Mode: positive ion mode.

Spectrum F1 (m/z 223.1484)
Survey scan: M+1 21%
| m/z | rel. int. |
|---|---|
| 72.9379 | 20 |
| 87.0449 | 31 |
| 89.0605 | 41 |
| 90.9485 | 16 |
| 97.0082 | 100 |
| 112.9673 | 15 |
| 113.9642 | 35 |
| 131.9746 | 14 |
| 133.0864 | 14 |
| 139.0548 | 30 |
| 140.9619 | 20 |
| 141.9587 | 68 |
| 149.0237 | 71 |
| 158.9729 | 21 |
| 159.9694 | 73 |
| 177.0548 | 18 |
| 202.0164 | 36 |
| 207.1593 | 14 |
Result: No formula scored well. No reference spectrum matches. Elutes at 1197 s. Energy setting: 30.

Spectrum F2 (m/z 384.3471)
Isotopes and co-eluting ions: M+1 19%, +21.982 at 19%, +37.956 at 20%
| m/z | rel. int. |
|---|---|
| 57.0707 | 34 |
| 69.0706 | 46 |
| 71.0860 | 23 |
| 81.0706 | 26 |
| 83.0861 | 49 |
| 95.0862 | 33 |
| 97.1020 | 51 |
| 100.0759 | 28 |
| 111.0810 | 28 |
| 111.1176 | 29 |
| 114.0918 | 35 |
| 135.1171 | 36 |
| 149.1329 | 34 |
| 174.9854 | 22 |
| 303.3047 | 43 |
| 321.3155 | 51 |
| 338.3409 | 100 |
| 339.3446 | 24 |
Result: C23H46NO3+; most likely C23H45NO3 as [M+H]+. No structure assigned. Confidence 0.93. Elutes at 1199 s. Energy setting: 30.
Annotated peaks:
- 57.0707 = C4H9+
- 69.0706 = C5H9+
- 71.0860 = C5H11+
- 81.0706 = C6H9+
- 83.0861 = C6H11+
- 95.0862 = C7H11+
- 97.1020 = C7H13+
- 100.0759 = C5H10NO+
- 111.0810 = C7H11O+
- 111.1176 = C8H15+
- 114.0918 = C6H12NO+
- 135.1171 = C10H15+
- 149.1329 = C11H17+
- 303.3047 = C22H39+ (loss of CH7NO3)
- 321.3155 = C22H41O+ (loss of CH5NO2)
Candidates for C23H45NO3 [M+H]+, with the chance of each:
- 0.14 23-amino-23-oxotricosanoic acid, NC(=O)CCCCCCCCCCCCCCCCCCCCCC(=O)O
- 0.86 other

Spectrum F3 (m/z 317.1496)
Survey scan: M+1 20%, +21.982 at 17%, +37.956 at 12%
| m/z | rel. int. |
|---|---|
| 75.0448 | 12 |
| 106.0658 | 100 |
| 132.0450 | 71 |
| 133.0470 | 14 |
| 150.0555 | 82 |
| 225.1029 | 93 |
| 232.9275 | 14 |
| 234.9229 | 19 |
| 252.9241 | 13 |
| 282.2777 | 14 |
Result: Best ion formula, uncertain: C17H21N2O4+. A better scan would help confirm this. Confidence 0.79. Elutes at 1201 s. Energy setting: 30.
Annotated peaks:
- 75.0448 = C3H7O2+
- 106.0658 = C7H8N+
- 132.0450 = C8H6NO+
- 150.0555 = C8H8NO2+
- 225.1029 = C14H13N2O+ (loss of C3H8O3)
Candidates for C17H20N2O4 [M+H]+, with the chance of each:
- 0.13 Nc1ccc(Cc2ccc(NC(=O)OCC(O)CO)cc2)cc1 (in silico)
- 0.87 other

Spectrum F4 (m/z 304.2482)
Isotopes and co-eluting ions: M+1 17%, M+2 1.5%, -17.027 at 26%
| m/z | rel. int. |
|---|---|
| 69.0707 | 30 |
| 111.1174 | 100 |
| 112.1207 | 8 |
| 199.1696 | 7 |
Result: Likely 2,2,4-Trimethyl-1,3-pentadienol diisobutyrate, CC(C)C(=O)OCC(C)(C)C(OC(=O)C(C)C)C(C)C (C16H30O4, [M+NH4]+). Confidence 0.87. Elutes at 1203 s. Energy setting: 30.
Annotated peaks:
- 69.0707 = C5H9+
- 111.1174 = C8H15+
- 199.1696 = C12H23O2+
Candidates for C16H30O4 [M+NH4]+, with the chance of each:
- 0.87 2,2,4-Trimethyl-1,3-pentadienol diisobutyrate, CC(C)C(=O)OCC(C)(C)C(OC(=O)C(C)C)C(C)C
- 0.04 (3-butanoyloxy-2,2,4-trimethylpentyl) butanoate, CCCC(=O)OCC(C)(C)C(OC(=O)CCC)C(C)C
- 0.09 other

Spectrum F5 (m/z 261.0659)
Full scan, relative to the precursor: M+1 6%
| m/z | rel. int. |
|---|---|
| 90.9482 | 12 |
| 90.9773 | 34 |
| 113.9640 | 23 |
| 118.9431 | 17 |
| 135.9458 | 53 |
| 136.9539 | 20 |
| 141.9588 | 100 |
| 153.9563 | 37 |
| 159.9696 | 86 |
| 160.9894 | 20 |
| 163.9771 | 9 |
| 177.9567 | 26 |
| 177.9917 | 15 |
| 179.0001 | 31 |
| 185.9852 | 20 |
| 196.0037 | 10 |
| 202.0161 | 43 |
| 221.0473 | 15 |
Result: Probably not a sample metabolite as such: iron adduct ion, FeC9H19NO4+. Confidence 0.83. Elutes at 1204 s. Energy setting: 30.

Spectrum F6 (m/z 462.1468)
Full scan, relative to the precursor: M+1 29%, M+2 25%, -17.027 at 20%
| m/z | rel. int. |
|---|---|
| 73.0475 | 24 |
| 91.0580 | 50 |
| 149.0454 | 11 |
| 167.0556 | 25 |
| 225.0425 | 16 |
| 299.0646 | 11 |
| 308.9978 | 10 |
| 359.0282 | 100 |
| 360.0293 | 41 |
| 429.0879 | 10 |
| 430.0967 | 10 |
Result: Reads as siloxane background ion. Confidence 0.95. Elutes at 1206 s. Energy setting: 30.

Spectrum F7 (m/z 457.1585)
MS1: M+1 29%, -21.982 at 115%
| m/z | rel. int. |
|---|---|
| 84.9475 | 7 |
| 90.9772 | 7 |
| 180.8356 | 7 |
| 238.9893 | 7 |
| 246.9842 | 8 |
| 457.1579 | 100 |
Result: Best ion formula, uncertain: C21H26N2NaO8+. This ion alone may not settle the call. Elutes at 1207 s. Energy setting: 30.

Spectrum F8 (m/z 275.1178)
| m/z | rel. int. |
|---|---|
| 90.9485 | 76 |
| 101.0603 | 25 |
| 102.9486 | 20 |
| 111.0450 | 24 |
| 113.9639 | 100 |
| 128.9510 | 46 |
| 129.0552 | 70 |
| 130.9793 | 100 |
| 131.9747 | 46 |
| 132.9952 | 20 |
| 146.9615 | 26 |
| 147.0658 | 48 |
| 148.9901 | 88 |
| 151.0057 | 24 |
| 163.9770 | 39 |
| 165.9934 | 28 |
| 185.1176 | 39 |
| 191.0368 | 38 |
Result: Probably not a sample metabolite as such: iron adduct ion, FeC11H25NO3+. Confidence 0.91. Elutes at 1212 s. Energy setting: 30.

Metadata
Study organism: Reticulitermes speratus
Instrument: Q Exactive
This injection: organism: Reticulitermes speratus; isolate: WMC_MT552; tissue: Worker midgut content
